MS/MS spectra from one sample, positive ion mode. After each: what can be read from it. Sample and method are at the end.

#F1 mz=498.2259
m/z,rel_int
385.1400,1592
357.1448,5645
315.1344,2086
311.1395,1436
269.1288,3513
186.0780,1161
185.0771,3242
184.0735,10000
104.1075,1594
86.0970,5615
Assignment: Low-mass fragments fit 104.1075 C5H14NO+, 86.0970 C5H12N+. Possible markers: 104.1075 (choline). No formula scored well. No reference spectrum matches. It comes off at 11.2 min.

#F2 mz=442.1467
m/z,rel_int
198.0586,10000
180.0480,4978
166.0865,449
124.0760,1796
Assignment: Candidate ion formulas, none certain: C24H22F2NO5+ 0.38; C19H28N3O5S2+ 0.08. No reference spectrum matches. It comes off at 10.4 min.

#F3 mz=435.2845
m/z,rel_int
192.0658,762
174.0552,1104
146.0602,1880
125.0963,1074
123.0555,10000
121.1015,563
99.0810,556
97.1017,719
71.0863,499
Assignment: Low-mass fragments fit 121.1015 C9H13+, 97.1017 C7H13+. Candidate ion formulas, none certain: C24H39N2O5+ 0.28. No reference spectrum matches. It comes off at 10.1 min.

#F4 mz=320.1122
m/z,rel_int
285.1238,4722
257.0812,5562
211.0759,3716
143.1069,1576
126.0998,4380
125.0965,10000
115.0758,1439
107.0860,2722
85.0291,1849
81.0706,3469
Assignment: Low-mass fragments fit 107.0860 C8H11+, 85.0291 C4H5O2+, 81.0706 C6H9+. No formula scored well. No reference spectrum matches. It comes off at 10.6 min.

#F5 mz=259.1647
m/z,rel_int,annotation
241.1561,3489,C12H21N2O3+ (H2O lost)
225.1124,2981,
223.1448,10000,C12H19N2O2+ (2 H2O lost)
207.1020,1941,
179.1070,6152,C11H15O2+ (CH8N2O2 lost)
165.0913,2939,C10H13O2+ (C2H10N2O2 lost)
154.1228,2169,C9H16NO+ (C3H7NO3 lost)
142.0865,2406,C7H12NO2+ (C5H11NO2 lost)
118.0866,2205,C5H12NO2+ (C7H11NO2 lost)
114.0918,2561,C6H12NO+ (C6H11NO3 lost)
Assignment: Ion C12H23N2O4+, likely [M+H]+ of C12H22N2O4; structure open. A better scan would help confirm this. It comes off at 10.4 min.

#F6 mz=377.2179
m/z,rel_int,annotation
377.2184,3176,C19H29N4O4+ (precursor)
331.2144,1246,C18H27N4O2+ (CH2O2 lost)
323.1970,10000,C17H27N2O4+ (C2H2N2 lost)
289.2029,1755,C16H25N4O+ (C3H4O3 lost)
210.1128,1079,C11H16NO3+ (C8H13N3O lost)
200.1286,2131,C10H18NO3+ (C9H11N3O lost)
166.1229,1230,C10H16NO+
164.1073,2537,C10H14NO+
86.0971,2106,C5H12N+
70.0659,1212,C4H8N+
Assignment: Best ion formula, uncertain: C19H29N4O4+. Another ion of the same compound would help confirm this. It comes off at 9.5 min.

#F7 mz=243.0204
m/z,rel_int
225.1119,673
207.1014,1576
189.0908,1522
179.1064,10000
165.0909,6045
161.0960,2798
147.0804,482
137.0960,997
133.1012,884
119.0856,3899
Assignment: No formula scored well. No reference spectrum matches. It comes off at 10.4 min.

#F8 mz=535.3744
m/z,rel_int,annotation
535.3759,10000,C30H51N2O6+ (precursor)
517.3651,4148,C30H49N2O5+ (H2O lost)
499.3543,803,C30H47N2O4+ (2 H2O lost)
406.2959,1274,C24H40NO4+ (C6H11NO2 lost)
388.2853,1222,C24H38NO3+ (C6H13NO3 lost)
353.2483,1643,
164.1073,682,C10H14NO+
130.0866,2915,C6H12NO2+
86.0971,947,C5H12N+
84.0814,2078,C5H10N+
Assignment: Ion C30H51N2O6+, likely [M+H]+ of C30H50N2O6; structure open. It comes off at 9.8 min.

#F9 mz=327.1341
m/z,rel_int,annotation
327.1329,1343,C18H19N2O4+ (precursor)
299.1398,1008,C17H19N2O3+ (CO lost)
221.0926,1401,C11H13N2O3+ (C7H6O lost)
177.1128,671,
136.0760,9136,C8H10NO+ (C10H9NO3 lost)
133.0863,4978,
107.0497,1827,C7H7O+
89.0604,10000,
84.0815,589,C5H10N+
70.0660,814,C4H8N+
Assignment: Tentatively O=C1NC(Cc2ccc(O)cc2)C(=O)NC1Cc1ccc(O)cc1 or a related isomer (C18H18N2O4, [M+H]+). Likely class: Carboxylic acids and derivatives. It comes off at 9.5 min.
Chance of each structure for C18H18N2O4 [M+H]+: O=C1NC(Cc2ccc(O)cc2)C(=O)NC1Cc1ccc(O)cc1 (42%); something else (58%)

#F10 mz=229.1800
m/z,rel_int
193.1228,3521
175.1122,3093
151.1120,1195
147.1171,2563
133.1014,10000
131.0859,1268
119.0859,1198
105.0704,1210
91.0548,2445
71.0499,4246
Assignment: Low-mass fragments fit 71.0499 C4H7O+. No formula scored well. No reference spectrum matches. It comes off at 9.8 min.

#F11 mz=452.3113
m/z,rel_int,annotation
452.3131,5737,C24H42N3O5+ (precursor)
156.0769,10000,C6H10N3O2+
110.0717,6562,C5H8N3+
95.0610,432,C5H7N2+
Assignment: Best ion formula, uncertain: C24H42N3O5+. A better scan would help confirm this. It comes off at 10.1 min.

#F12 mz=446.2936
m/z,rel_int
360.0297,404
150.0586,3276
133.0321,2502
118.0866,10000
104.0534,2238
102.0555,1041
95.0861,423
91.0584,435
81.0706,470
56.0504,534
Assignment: Candidate ion formulas, none certain: C23H44NO5S+ 0.79. The first would be C23H43NO5S as [M+H]+. If C23H44NO5S+: assigned ions: 150.0586 C5H12NO2S+, 133.0321 C5H9O2S+, 118.0866 C5H12NO2+, 104.0534 C4H10NS+, 102.0555 C4H8NO2+, 95.0861 C7H11+, 91.0584 C4H11S+, 81.0706 C6H9+, 56.0504 C3H6N+. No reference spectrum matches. It comes off at 10.2 min.

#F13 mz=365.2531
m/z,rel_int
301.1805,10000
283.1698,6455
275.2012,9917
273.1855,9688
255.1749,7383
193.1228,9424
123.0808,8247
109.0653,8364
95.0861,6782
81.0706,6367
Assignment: Low-mass fragments fit 95.0861 C7H11+, 81.0706 C6H9+. No formula scored well. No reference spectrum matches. It comes off at 10.6 min.

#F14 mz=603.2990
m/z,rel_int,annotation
351.0867,1520,
288.0833,3508,
271.0425,2034,
235.1111,1322,C15H13N3+•
231.0614,1870,C8H11N2O6+
213.0370,895,
130.0865,2117,C6H12NO2+
86.0970,2861,C5H12N+
84.0814,10000,C5H10N+
70.0659,857,C4H8N+
Assignment: Ion C25H43N6O11+, likely [M+H]+ of C25H42N6O11; structure open. A better scan would help confirm this. It comes off at 9.7 min.

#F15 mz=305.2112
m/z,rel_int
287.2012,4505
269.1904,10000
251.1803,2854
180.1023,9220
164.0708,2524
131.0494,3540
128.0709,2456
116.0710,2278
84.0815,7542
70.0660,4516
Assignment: Losses from the precursor: H2O to 287.2012, 2 H2O to 269.1904, 3 H2O to 251.1803. Low-mass fragments fit 84.0815 C5H10N+, 70.0660 C4H8N+. Possible markers: 84.0815 (lysine or pipecolate immonium), 70.0660 (proline immonium). No formula scored well. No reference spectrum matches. It comes off at 9.3 min.

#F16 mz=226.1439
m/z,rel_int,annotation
180.1104,4731,
179.1069,4485,C11H15O2+ (CH5NO lost)
166.0946,3350,
165.0912,3818,C10H13O2+ (C2H7NO lost)
162.0997,3501,
161.0963,3223,C11H13O+ (CH7NO2 lost)
137.0963,2886,C9H13O+ (C3H7NO2 lost)
120.0891,6416,
119.0858,10000,C9H11+ (C3H9NO3 lost)
109.1016,4934,C8H13+ (C4H7NO3 lost)
Assignment: Ion C12H20NO3+, likely [M+H]+ of C12H19NO3; structure open. Likely class: Carboxylic acids and derivatives. It comes off at 10.4 min.

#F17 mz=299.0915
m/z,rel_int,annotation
281.0819,1591,C17H13O4+ (H2O lost)
281.0547,667,
263.1646,746,
253.0862,3003,C16H13O3+ (CH2O2 lost)
245.1540,768,
239.0706,1385,C15H11O3+ (C2H4O2 lost)
193.0500,663,C10H9O4+ (C7H6O lost)
130.0654,5044,
116.0710,2164,
107.0496,10000,C7H7O+ (C10H8O4 lost)
Assignment: Best ion formula, uncertain: C17H15O5+. A better scan would help confirm this. It comes off at 11.6 min.

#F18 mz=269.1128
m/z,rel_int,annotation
225.1237,832,C11H17N2O3+ (CO2 lost)
209.1172,514,
205.0975,8809,C11H13N2O2+ (CH2O2 + H2O lost)
179.1181,10000,C10H15N2O+ (C2H2O4 lost)
167.1069,1254,C10H15O2+ (C2H2N2O3 lost)
151.0505,815,C7H7N2O2+ (C5H10O3 lost)
124.0397,573,C6H6NO2+ (C6H11NO3 lost)
111.0445,401,C6H7O2+ (C6H10N2O3 lost)
80.0502,2439,C5H6N+ (C7H11NO5 lost)
72.0816,1658,C4H10N+ (C8H7NO5 lost)
Assignment: Ion C12H17N2O5+, likely [M+H]+ of C12H16N2O5; structure open. It comes off at 10.7 min.
Chance of each structure for C12H16N2O5 [M+H]+: CC(C)C(NC(=O)Cn1cccc1C(=O)O)C(=O)O (in silico) (22%); something else (78%)

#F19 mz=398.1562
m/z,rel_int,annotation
269.1139,1786,C12H17N2O5+ (C5H7NO3 lost)
223.1081,1556,C11H15N2O3+ (C6H9NO5 lost)
205.0976,10000,C11H13N2O2+ (C6H11NO6 lost)
197.1290,1648,C10H17N2O2+
178.0866,3630,C10H12NO2+
161.1076,3694,C10H13N2+
134.0968,3201,C9H12N+
84.0451,1240,C4H6NO+
72.0816,1534,C4H10N+
70.0660,1244,C4H8N+
Assignment: Best ion formula, uncertain: C17H24N3O8+. It comes off at 9.7 min.

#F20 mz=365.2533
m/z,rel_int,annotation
293.2121,1260,C18H29O3+ (H8O4 lost)
275.2010,2969,C18H27O2+ (H10O5 lost)
137.0460,10000,C4H9O5+
133.1014,1224,C10H13+
125.0964,3115,C8H13O+
121.1015,1560,C9H13+
107.0859,1379,C8H11+
95.0860,1270,C7H11+
93.0704,1235,C7H9+
81.0706,1558,C6H9+
Assignment: Ion C18H37O7+, likely [M+H]+ of C18H36O7; structure open. It comes off at 10.3 min.
Chance of each structure for C18H36O7 [M+H]+: 9,10,12,13,18-pentahydroxyoctadecanoic acid, O=C(O)CCCCCCCC(O)C(O)CC(O)C(O)CCCCCO (13%); something else (87%)

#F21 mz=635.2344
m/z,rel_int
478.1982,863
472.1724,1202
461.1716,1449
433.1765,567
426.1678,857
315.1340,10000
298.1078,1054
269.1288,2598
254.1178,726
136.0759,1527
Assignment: Candidate ion formulas, none certain: C32H35N4O10+ 0.12. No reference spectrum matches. It comes off at 9.7 min.

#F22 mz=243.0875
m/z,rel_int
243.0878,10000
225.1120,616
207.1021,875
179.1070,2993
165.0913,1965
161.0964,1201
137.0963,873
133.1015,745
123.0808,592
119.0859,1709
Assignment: The ion is C12H11N4O2+. It comes off at 11.4 min.

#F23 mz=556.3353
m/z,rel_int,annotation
243.1342,1453,C11H19N2O4+
225.1237,412,C11H17N2O3+
215.1391,10000,C10H19N2O3+
197.1289,546,C10H17N2O2+
72.0815,1597,C4H10N+
70.0659,3635,C4H8N+
Assignment: Best ion formula, uncertain: C26H46N5O8+. It comes off at 9.3 min.

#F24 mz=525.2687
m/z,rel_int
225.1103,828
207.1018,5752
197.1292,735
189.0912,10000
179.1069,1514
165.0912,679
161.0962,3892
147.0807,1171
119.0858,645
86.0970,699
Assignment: Low-mass fragments fit 119.0858 C9H11+, 86.0970 C5H12N+. No formula scored well. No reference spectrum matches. It comes off at 9.9 min.

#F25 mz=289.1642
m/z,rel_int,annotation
253.1437,2046,C14H21O4+ (2 H2O lost)
235.1331,1920,C14H19O3+ (3 H2O lost)
217.1227,1583,C14H17O2+ (H8O4 lost)
211.1333,10000,C12H19O3+ (C2H6O3 lost)
207.1384,1154,C13H19O2+ (CH6O4 lost)
193.1228,3828,C12H17O2+ (C2H8O4 lost)
175.1122,1219,C12H15O+ (C2H10O5 lost)
147.1171,1366,C11H15+ (C3H10O6 lost)
97.0654,1338,C6H9O+ (C8H16O5 lost)
95.0861,1125,C7H11+ (C7H14O6 lost)
Assignment: Ion C14H25O6+, likely [M+H]+ of C14H24O6; structure open. It comes off at 10.9 min.

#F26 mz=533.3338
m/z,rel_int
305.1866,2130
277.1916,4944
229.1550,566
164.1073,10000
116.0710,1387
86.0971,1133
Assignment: Low-mass fragments fit 116.0710 C5H10NO2+, 86.0971 C5H12N+. Candidate ion formulas, none certain: C28H45N4O6+ 0.18. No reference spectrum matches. It comes off at 9.8 min.

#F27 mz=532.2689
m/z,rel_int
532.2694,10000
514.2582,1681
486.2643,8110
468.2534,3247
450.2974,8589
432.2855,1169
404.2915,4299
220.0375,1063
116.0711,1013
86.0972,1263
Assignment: Losses from the precursor: H2O to 514.2582, CH2O2 to 486.2643, CH2O2 + H2O to 468.2534. Low-mass fragments fit 116.0711 C5H10NO2+, 86.0972 C5H12N+. Candidate ion formulas, none certain: C24H42N3O8S+ 0.29. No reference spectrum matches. It comes off at 11.4 min.

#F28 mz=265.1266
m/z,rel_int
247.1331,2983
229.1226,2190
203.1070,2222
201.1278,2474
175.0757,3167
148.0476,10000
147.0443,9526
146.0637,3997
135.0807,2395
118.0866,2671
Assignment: Low-mass fragments fit 118.0866 C5H12NO2+. No formula scored well. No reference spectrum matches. It comes off at 10.7 min.

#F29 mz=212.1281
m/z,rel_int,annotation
212.1285,10000,C11H18NO3+ (precursor)
194.1175,5142,C11H16NO2+ (H2O lost)
176.1519,3682,
175.1486,4321,
135.1171,6445,C10H15+ (CH3NO3 lost)
133.1015,4321,C10H13+ (CH5NO3 lost)
126.0917,9761,C7H12NO+ (C4H6O2 lost)
97.0654,9038,C6H9O+ (C5H9NO2 lost)
83.0862,5151,C6H11+ (C5H7NO3 lost)
70.0659,3132,C4H8N+ (C7H10O3 lost)
Assignment: Ion C11H18NO3+, likely [M+H]+ of C11H17NO3; structure open. A better scan would help confirm this. It comes off at 11.8 min.
Chance of each structure for C11H17NO3 [M+H]+: CCCC=CC(=O)N1CCCC1C(=O)O (in silico) (7%); 1-[(E)-4-methylpent-2-enoyl]pyrrolidine-2-carboxylic acid, CC(C)C=CC(=O)N1CCCC1C(=O)O (3%); something else (90%)

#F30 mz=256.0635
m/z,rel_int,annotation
238.0533,10000,C11H12NO3S+ (H2O lost)
210.0586,4727,C10H12NO2S+ (CH2O2 lost)
192.0481,2983,C10H10NOS+ (CH2O2 + H2O lost)
150.0375,571,C8H8NS+ (C3H6O4 lost)
149.0600,583,C9H9O2+ (C2H5NO2S lost)
Assignment: Ion C11H14NO4S+, likely [M+H]+ of C11H13NO4S; structure open. It comes off at 9.6 min.

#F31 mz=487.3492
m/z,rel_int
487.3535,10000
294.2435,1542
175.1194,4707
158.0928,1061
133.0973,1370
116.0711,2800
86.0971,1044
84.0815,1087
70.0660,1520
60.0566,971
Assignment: Candidate ion formulas, none certain: C24H47N4O6+ 0.55. The first would be C24H46N4O6 as [M+H]+. If C24H47N4O6+: fragment formulas: 294.2435 C18H32NO2+, 175.1194 C6H15N4O2+, 158.0928 C6H12N3O2+, 133.0973 C5H13N2O2+, 116.0711 C5H10NO2+, 86.0971 C5H12N+, 84.0815 C5H10N+, 70.0660 C4H8N+. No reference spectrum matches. It comes off at 9.7 min.

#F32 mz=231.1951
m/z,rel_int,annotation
177.1641,4817,C13H21+ (3 H2O lost)
177.1282,1346,
149.1329,1345,C11H17+ (C2H10O3 lost)
149.0964,1758,
135.1171,10000,C10H15+ (C3H12O3 lost)
133.1015,1520,C10H13+ (C3H14O3 lost)
121.1016,3298,C9H13+ (C4H14O3 lost)
107.0861,1993,C8H11+ (C5H16O3 lost)
95.0862,1562,C7H11+ (C6H16O3 lost)
93.0705,1455,C7H9+ (C6H18O3 lost)
Assignment: Ion C13H27O3+, likely [M+H]+ of C13H26O3; structure open. It comes off at 10.2 min.

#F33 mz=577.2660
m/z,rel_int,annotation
272.1247,3684,C11H18N3O5+
244.1297,2089,C10H18N3O4+
207.0804,1698,
173.0562,999,C6H9N2O4+
157.0976,763,C7H13N2O2+
150.0587,1505,C5H12NO2S+
116.0711,516,C5H10NO2+
86.0971,861,C5H12N+
72.0816,10000,C4H10N+
70.0660,1039,C4H8N+
Assignment: Ion C23H41N6O9S+, likely [M+H]+ of C23H40N6O9S; structure open. It comes off at 9.3 min.

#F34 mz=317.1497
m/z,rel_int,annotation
299.2008,9971,
289.1551,8276,C16H21N2O3+ (CO lost)
271.1440,8467,C16H19N2O2+ (CH2O2 lost)
257.1292,5859,C15H17N2O2+ (C2H4O2 lost)
229.1341,10000,C14H17N2O+ (C3H4O3 lost)
194.0816,9468,C10H12NO3+ (C7H9NO lost)
166.0866,7788,C9H12NO2+ (C8H9NO2 lost)
148.0759,6646,C9H10NO+ (C8H11NO3 lost)
146.0602,5430,C9H8NO+ (C8H13NO3 lost)
97.0654,5518,C6H9O+
Assignment: Ion C17H21N2O4+, likely [M+H]+ of C17H20N2O4; structure open. It comes off at 11.5 min.

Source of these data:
Organism or sample type: Mus musculus
Acquired on: Q-Exactive
Study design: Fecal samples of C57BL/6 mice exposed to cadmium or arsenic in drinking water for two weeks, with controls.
Medium: drinking water
Time: 2 weeks exposure
Material: feces
Method: nanoLC Q-Exactive positive DDA
Strain: C57BL/6
Title: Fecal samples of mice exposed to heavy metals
Keywords: C57BL/6, heavy metal exposure, gut microbiome, gut metabolites
Repository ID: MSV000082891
